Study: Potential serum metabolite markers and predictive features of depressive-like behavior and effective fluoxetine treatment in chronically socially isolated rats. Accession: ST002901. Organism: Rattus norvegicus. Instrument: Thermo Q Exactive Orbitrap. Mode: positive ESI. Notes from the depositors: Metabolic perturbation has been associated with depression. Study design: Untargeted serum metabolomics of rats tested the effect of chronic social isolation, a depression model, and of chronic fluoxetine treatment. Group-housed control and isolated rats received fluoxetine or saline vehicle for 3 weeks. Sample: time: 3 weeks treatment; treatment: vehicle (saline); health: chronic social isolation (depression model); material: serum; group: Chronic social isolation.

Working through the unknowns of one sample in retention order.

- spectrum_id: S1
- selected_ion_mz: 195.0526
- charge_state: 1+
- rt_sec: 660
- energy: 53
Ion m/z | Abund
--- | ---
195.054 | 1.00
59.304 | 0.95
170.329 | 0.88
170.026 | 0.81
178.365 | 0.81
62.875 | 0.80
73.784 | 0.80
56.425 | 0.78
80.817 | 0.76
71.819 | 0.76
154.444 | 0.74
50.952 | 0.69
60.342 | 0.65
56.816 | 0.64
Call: Ion formula C7H12KN2O2+; adduct and structure open. Another ion of the same compound would help confirm this. Much of the strong signal is not assigned to this ion.

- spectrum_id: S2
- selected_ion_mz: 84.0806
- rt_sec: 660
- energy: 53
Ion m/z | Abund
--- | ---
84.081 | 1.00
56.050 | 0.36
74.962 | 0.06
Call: Mass differences fit C2H4 to 56.050. Ion formula C5H10N+; adduct and structure open. A better scan would help confirm this. (p = 0.98) The spectrum may be mixed.

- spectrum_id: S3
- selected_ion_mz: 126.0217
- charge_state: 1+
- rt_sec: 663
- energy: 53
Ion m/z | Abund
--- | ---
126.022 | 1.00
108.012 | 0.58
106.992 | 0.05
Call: Mass differences fit H2O to 108.012. Ion formula C2H8NO3S+; adduct and structure open. A better scan would help confirm this. (p = 0.98).
Chance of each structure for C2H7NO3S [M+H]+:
  Taurine, NCCS(=O)(=O)O, p=0.17
  none of these, p=0.83

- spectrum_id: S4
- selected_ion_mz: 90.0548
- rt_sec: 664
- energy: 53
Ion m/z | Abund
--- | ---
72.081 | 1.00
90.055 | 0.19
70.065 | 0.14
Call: Ion formula C3H8NO2+; adduct and structure open. Much of the strong signal is not assigned to this ion.

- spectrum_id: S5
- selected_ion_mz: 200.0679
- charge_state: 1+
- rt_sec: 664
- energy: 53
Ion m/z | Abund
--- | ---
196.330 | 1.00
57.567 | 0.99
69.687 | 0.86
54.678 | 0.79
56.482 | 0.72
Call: Ion formula C7H15KNO3+; adduct and structure open. Another ion of the same compound would help confirm this. Much of the strong signal is not assigned to this ion.

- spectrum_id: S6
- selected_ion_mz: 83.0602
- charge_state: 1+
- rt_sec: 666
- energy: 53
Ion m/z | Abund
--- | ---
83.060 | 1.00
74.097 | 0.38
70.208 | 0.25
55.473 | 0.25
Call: Ion formula C4H7N2+; adduct and structure open. A better scan would help confirm this.

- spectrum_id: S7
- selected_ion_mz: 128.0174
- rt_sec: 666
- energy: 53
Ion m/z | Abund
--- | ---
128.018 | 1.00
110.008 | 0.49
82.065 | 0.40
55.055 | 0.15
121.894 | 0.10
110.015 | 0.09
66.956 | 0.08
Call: Mass differences fit H2O to 110.008.

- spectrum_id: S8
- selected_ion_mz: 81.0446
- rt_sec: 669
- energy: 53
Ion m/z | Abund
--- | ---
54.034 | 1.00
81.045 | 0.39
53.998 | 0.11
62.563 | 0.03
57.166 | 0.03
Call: Mass differences fit HCN to 54.034. C4H5N2+; most likely C4H4N2 as [M+H]+. No structure assigned. (p = 0.88).
Chance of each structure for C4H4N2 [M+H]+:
  Pyrimidine, c1cncnc1, p=0.29
  Pyridazine, c1ccnnc1, p=0.07
  Pyrazine, c1cnccn1, p=0.07
  none of these, p=0.57

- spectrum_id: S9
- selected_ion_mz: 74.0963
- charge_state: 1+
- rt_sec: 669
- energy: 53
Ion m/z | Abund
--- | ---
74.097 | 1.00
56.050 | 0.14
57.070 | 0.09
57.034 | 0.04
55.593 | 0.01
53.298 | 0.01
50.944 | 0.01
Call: Mass differences fit NH3 to 57.070. Ion formula C4H12N+; adduct and structure open.

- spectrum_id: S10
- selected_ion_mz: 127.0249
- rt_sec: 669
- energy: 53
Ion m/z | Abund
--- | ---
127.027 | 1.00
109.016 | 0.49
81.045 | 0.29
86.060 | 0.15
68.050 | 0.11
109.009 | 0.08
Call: Mass differences fit H2O to 109.016. Best ion formula, uncertain: C2H8NO3S+. The selected precursor is its M+1 isotope peak.

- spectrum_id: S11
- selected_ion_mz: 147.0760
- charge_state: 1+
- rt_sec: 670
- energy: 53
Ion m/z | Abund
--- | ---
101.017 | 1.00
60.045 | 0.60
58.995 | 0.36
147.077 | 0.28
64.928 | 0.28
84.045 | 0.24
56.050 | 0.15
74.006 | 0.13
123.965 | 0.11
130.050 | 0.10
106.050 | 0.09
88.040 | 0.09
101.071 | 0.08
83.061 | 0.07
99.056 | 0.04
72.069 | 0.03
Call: C5H11N2O3+; most likely C5H10N2O3 as [M+H]+. No structure assigned. Much of the strong signal is not assigned to this ion.

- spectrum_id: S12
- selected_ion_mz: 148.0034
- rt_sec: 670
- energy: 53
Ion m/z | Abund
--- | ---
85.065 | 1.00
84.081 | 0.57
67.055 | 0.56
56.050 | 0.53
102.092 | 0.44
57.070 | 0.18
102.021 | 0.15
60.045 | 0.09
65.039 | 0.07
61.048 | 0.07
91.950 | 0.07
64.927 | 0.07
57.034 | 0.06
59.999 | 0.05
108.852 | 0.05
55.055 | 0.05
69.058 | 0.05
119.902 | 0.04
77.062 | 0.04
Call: Ion formula C2H7NNaO3S+; adduct and structure open. Another ion of the same compound would help confirm this. Much of the strong signal is not assigned to this ion.

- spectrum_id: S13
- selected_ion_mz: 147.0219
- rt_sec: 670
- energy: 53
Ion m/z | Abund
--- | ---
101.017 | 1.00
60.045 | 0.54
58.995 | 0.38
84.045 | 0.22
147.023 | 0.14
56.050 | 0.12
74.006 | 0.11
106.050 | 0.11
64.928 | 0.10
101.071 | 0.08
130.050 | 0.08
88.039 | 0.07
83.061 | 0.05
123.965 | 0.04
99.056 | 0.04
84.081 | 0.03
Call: Mass differences fit CH2O2 to 101.017. [M+H]+ of C4H6N2O2S; best candidate, uncertain: 2-Aminothiazoline-4-carboxylic acid, NC1=NC(C(=O)O)CS1. Class: Carboxylic acids and derivatives. (p = 0.70) The spectrum may be mixed.
Chance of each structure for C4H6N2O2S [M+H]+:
  2-Aminothiazoline-4-carboxylic acid, NC1=NC(C(=O)O)CS1, p=0.70
  5-methyl-2H-thiadiazole-5-carboxylic acid, CC1(C(=O)O)C=NNS1, p=0.05
  none of these, p=0.25

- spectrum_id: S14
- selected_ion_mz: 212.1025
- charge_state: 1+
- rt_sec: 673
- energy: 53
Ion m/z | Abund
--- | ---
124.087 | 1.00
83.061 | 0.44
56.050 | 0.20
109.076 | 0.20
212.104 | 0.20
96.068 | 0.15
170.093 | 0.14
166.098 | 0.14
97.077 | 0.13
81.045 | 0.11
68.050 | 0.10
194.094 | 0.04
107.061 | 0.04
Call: Mass differences fit C2H2O to 170.093, CH2O2 to 166.098, C5H7NO3 to 83.061. [M+H]+ of C9H13N3O3; best candidate, uncertain: N-Acetyl-1-methyl-histidine, CC(=O)NC(Cc1cn(C)cn1)C(=O)O. Class: Carboxylic acids and derivatives. (p = 0.53).
Chance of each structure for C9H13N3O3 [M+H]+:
  N-Acetyl-1-methyl-histidine, CC(=O)NC(Cc1cn(C)cn1)C(=O)O, p=0.53
  N-Acetyl-3-methylhistidine, CC(=O)NC(Cc1cncn1C)C(=O)O, p=0.05
  none of these, p=0.42

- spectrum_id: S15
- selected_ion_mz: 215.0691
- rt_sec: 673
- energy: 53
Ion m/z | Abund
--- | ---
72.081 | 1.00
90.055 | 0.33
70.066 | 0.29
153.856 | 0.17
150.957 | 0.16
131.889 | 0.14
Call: Formula candidates: C5H15N2O5S+ 0.74. The first would be C5H14N2O5S as [M+H]+.
